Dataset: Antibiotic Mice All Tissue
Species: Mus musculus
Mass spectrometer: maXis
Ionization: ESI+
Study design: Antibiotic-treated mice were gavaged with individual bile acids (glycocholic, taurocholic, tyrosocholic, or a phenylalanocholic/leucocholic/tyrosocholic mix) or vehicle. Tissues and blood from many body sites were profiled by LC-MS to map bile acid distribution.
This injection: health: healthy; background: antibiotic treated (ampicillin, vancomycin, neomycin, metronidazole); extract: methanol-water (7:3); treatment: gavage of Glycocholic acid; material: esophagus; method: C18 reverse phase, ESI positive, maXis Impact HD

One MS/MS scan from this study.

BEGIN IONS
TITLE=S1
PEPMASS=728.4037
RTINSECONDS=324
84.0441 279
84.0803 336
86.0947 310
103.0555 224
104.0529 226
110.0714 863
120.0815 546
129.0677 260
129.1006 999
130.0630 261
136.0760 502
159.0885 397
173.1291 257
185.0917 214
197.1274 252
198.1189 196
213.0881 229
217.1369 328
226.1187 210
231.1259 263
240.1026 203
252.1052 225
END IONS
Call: Small ions: 136.0760 C8H10NO+, 84.0803 C5H10N+, 84.0441 C4H6NO+. Possible markers: 136.0760 (tyrosine immonium), 84.0803 (lysine or pipecolate immonium), 84.0441 (glutamate or glutamine fragment). No confident formula. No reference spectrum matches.
